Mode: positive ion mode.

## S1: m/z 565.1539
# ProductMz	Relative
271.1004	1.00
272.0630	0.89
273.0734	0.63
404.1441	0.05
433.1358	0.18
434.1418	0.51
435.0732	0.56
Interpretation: Ion formula C26H29O14+; adduct and structure open. A better scan would help confirm this. Eluted at 2728 s. CE 35.

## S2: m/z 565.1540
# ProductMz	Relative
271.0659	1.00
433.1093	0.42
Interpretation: Best ion formula, uncertain: C26H29O14+. A better scan would help confirm this. Eluted at 2729 s. CE 35.
Structure candidates for C26H28O14 [M+H]+, most likely first: 21% Apiin, O=c1cc(-c2ccc(O)cc2)oc2cc(OC3OC(CO)C(O)C(O)C3OC3OCC(O)(CO)C3O)cc(O)c12; 79% none of these
Peaks: 271.0659 C8H15O10+

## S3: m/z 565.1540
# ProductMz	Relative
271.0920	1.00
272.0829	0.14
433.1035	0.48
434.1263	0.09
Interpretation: Ion formula C26H29O14+; adduct and structure open. A better scan would help confirm this. Much of the strong signal is not assigned to this ion. Eluted at 2729 s. CE 35.

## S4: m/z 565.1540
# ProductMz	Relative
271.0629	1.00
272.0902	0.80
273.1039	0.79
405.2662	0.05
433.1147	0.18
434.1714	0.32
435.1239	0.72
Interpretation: Best ion formula, uncertain: C26H29O14+. A better scan would help confirm this. Much of the strong signal is not assigned to this ion. Eluted at 2730 s. CE 35.

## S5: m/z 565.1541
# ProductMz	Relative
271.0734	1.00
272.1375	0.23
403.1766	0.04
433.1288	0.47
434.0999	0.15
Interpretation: Best ion formula, uncertain: C26H29O14+. A better scan would help confirm this. Eluted at 2731 s. CE 35.

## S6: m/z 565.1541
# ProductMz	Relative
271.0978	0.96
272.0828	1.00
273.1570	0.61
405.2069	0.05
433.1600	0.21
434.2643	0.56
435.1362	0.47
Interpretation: Ion formula C26H29O14+; adduct and structure open. A better scan would help confirm this. Eluted at 2732 s. CE 35.

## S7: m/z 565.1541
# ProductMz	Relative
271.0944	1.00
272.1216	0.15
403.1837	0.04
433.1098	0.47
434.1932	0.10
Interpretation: Ion formula C26H29O14+; adduct and structure open. A better scan would help confirm this. Eluted at 2732 s. CE 35.

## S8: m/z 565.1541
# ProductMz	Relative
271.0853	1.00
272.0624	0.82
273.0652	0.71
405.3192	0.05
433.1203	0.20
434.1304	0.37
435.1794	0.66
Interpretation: Best ion formula, uncertain: C26H29O14+. A better scan would help confirm this. Much of the strong signal is not assigned to this ion. Eluted at 2733 s. CE 35.

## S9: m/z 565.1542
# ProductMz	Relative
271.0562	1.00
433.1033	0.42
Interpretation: Best ion formula, uncertain: C26H29O14+. A better scan would help confirm this. Eluted at 2734 s. CE 35.

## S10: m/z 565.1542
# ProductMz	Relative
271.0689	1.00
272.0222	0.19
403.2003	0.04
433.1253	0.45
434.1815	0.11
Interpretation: Best ion formula, uncertain: C26H29O14+. A better scan would help confirm this. Much of the strong signal is not assigned to this ion. Eluted at 2734 s. CE 35.

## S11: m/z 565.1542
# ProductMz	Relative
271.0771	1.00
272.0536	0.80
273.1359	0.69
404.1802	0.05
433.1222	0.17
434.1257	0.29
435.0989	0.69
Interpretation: Best ion formula, uncertain: C26H29O14+. A better scan would help confirm this. Eluted at 2735 s. CE 35.

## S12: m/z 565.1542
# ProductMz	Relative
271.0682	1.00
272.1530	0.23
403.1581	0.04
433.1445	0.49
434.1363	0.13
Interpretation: Best ion formula, uncertain: C26H29O14+. A better scan would help confirm this. Eluted at 2736 s. CE 35.

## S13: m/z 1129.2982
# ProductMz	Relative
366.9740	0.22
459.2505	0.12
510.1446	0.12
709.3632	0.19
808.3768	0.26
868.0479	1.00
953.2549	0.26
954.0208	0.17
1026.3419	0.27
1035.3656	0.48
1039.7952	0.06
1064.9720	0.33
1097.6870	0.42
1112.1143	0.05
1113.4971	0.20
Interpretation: Best ion formula, uncertain: C52H57O28+. Another ion of the same compound would help confirm this. Eluted at 2736 s. CE 35.

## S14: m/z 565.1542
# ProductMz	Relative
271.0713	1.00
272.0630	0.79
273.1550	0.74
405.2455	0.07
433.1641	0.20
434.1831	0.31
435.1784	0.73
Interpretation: Best ion formula, uncertain: C26H29O14+. A better scan would help confirm this. Much of the strong signal is not assigned to this ion. Eluted at 2736 s. CE 35.

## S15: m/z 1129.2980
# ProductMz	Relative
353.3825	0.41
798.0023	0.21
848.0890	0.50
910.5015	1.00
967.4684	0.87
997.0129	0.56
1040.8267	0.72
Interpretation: Best ion formula, uncertain: C52H57O28+. Another ion of the same compound would help confirm this. Much of the strong signal is not assigned to this ion. Eluted at 2737 s. CE 35.

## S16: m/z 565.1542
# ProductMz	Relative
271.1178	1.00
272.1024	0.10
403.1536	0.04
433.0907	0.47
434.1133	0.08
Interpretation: Ion formula C26H29O14+; adduct and structure open. A better scan would help confirm this. Eluted at 2738 s. CE 35.
Structure candidates for C26H28O14 [M+H]+, most likely first: 21% Apiin, O=c1cc(-c2ccc(O)cc2)oc2cc(OC3OC(CO)C(O)C(O)C3OC3OCC(O)(CO)C3O)cc(O)c12; 79% none of these
Peaks: 433.0907 C24H17O8+; 271.1178 C13H19O6+

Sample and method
Listed for the study as a whole: Petroselinum crispum, blank sample
Acquired on: LTQ-FT (Thermo Fisher Scientific)
Run details: organism: Petroselinum crispum; treatment: cultivation shelf grown, 34S labeled; tissue: shoot; cultivar: Paramount
Project: LC-MS analysis of parsley
